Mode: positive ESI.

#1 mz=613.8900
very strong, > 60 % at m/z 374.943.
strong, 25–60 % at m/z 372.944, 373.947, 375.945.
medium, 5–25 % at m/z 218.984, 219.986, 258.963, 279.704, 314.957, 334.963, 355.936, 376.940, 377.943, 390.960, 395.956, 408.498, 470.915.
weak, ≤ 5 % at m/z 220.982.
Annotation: Likely inorganic or metal-containing ion. Retention time: 2.5 min.

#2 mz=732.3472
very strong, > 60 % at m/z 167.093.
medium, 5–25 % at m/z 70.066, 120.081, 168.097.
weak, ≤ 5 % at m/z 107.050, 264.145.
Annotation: Fragments with one fitting formula: 120.081 C8H10N+, 70.066 C4H8N+. Formula candidates: C41H54N3O5S2+, score 0.10. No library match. Retention time: 8.9 min.

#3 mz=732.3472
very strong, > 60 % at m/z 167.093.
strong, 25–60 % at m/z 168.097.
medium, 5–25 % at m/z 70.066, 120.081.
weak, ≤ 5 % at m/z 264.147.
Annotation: Fragments with one fitting formula: 120.081 C8H10N+, 70.066 C4H8N+. No formula scored well. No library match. Retention time: 9.0 min.

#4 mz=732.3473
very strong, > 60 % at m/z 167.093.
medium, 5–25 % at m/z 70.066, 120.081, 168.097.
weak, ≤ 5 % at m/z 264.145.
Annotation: Fragments with one fitting formula: 120.081 C8H10N+, 70.066 C4H8N+. No formula scored well. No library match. Retention time: 9.0 min.

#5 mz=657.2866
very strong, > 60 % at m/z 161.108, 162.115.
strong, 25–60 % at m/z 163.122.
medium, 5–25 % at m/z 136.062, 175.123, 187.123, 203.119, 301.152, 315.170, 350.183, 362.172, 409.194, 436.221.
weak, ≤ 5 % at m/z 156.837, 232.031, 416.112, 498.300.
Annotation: Fragments with one fitting formula: 161.108 C10H13N2+, 136.062 C5H6N5+. No formula scored well. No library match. Retention time: 9.1 min.

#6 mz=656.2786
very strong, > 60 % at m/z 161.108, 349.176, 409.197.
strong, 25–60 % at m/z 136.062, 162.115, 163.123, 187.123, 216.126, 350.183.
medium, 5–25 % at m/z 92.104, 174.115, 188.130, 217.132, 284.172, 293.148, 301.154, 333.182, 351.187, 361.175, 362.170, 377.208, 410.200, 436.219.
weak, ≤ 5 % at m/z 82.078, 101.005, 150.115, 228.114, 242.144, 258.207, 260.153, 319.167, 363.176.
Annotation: Fragments with one fitting formula: 163.123 C10H15N2+, 161.108 C10H13N2+. No formula scored well. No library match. Retention time: 9.3 min.

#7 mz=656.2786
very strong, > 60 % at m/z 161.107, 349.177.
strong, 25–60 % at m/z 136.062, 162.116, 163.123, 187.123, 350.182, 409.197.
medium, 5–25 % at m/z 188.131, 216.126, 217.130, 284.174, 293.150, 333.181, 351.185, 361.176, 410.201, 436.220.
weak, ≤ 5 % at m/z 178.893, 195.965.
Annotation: Fragments with one fitting formula: 163.123 C10H15N2+, 161.107 C10H13N2+. No formula scored well. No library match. Retention time: 9.3 min.

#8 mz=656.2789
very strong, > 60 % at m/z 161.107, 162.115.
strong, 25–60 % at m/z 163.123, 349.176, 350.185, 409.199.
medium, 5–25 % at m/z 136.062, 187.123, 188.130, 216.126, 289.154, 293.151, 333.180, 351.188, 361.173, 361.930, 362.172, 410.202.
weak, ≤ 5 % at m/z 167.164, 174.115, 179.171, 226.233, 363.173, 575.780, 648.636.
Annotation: Tentative composition C29H43KN7O8+. Another ion of the same compound would help confirm this. Retention time: 9.3 min.
Peaks:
  m/z 361.173 C14H25N4O7+
  m/z 333.180 C13H30KN2O5+
  m/z 187.123 C12H15N2+
  m/z 163.123 C10H15N2+
  m/z 162.115 C10H14N2+•
  m/z 161.107 C10H13N2+
  m/z 136.062 C5H6N5+

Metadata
Organism: Theonella swinhoei
MS platform: Q Exactive
Preparation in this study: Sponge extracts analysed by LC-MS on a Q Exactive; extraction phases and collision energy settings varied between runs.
Study: Theonella swinhoei (white chemotype)
